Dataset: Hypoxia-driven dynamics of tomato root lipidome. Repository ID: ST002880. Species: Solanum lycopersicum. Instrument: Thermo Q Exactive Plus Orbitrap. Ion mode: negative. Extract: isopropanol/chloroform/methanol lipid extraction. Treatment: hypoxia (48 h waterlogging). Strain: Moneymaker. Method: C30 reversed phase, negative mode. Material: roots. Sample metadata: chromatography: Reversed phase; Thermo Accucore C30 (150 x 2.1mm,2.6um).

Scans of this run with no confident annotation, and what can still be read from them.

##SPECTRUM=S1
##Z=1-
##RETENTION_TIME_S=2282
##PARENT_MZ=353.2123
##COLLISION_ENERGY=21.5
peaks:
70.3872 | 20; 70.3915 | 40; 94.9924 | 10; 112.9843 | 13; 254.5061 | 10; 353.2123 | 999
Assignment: Ion formula C23H29O3-; adduct and structure open. A better scan would help confirm this.

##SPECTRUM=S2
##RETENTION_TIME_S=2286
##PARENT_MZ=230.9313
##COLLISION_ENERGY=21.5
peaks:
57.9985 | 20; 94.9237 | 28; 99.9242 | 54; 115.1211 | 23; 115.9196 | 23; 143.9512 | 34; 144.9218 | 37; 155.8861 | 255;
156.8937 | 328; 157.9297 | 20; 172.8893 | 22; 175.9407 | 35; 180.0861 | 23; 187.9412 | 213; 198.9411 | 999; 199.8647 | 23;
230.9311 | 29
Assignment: Likely inorganic or metal-containing ion.

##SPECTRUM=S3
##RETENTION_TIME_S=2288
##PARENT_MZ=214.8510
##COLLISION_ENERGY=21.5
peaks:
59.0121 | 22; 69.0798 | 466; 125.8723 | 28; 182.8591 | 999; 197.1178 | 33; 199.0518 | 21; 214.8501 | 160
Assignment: Likely inorganic or metal-containing ion. A better scan would help confirm this. The spectrum may be mixed.

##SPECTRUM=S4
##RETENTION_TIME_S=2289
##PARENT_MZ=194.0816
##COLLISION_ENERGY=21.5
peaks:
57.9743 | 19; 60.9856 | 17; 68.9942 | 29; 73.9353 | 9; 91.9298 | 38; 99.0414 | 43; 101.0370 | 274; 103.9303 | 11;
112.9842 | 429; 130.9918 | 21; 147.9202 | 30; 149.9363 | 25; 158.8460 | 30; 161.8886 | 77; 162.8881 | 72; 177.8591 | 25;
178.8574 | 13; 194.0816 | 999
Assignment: Likely inorganic or metal-containing ion. A better scan would help confirm this.

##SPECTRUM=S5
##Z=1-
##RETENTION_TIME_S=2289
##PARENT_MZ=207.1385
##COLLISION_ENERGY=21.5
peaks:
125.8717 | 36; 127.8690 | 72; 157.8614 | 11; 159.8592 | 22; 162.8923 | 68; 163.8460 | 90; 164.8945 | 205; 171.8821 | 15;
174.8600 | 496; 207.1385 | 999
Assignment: Likely inorganic or metal-containing ion. The spectrum may be mixed.

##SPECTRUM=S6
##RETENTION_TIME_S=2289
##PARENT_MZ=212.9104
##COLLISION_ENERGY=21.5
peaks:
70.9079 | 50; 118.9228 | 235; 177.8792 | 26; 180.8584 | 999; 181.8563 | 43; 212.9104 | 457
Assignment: Likely inorganic or metal-containing ion. The spectrum may be mixed.

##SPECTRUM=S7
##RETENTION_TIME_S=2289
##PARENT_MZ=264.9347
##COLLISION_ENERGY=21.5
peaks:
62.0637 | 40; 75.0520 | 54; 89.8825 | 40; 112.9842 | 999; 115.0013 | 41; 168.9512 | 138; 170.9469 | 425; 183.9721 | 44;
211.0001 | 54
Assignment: Likely inorganic or metal-containing ion.

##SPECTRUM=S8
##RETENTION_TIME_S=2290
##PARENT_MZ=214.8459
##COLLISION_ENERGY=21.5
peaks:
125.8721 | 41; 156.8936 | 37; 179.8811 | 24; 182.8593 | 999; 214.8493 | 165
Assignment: Likely inorganic or metal-containing ion. A better scan would help confirm this. The spectrum may be mixed.

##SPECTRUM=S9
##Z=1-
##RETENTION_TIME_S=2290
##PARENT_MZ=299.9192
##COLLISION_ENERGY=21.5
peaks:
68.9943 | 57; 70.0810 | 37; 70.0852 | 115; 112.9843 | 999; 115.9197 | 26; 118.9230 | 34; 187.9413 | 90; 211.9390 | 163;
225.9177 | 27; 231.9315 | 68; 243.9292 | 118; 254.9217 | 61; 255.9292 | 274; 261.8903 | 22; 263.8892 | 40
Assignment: Likely inorganic or metal-containing ion.

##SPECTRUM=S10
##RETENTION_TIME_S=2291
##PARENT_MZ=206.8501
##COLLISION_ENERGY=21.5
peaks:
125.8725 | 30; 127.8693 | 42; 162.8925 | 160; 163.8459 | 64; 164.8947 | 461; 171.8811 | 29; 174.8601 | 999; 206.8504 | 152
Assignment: Likely inorganic or metal-containing ion. The spectrum may be mixed.

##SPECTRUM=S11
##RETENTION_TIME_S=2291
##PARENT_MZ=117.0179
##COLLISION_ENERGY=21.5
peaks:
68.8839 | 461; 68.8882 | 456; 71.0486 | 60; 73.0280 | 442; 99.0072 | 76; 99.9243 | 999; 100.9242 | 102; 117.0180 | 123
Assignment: Likely inorganic or metal-containing ion. The spectrum may be mixed.

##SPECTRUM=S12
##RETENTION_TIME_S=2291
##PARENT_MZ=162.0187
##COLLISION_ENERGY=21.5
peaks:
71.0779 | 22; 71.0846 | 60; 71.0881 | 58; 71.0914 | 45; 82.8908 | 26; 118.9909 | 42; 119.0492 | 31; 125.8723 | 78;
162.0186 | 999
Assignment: Likely inorganic or metal-containing ion. A better scan would help confirm this. The spectrum may be mixed.

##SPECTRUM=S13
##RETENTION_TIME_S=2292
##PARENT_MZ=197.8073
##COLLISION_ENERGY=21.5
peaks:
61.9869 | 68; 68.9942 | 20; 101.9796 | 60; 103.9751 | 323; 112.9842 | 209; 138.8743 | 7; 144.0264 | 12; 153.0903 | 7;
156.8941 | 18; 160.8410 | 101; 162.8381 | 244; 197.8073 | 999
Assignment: Likely inorganic or metal-containing ion.

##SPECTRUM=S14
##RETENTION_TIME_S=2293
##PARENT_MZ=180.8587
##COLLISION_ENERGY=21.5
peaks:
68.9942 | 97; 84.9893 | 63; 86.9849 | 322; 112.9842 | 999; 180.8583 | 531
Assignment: Likely inorganic or metal-containing ion. The spectrum may be mixed.

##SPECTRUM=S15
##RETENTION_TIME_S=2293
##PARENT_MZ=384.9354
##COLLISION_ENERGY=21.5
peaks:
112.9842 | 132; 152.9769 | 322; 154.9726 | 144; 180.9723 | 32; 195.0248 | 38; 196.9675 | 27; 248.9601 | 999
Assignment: Likely inorganic or metal-containing ion.

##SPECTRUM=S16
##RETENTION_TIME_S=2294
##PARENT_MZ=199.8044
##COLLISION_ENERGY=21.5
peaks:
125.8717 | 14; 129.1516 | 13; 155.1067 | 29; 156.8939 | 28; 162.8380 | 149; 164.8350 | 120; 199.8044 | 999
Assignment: Likely inorganic or metal-containing ion. A better scan would help confirm this.
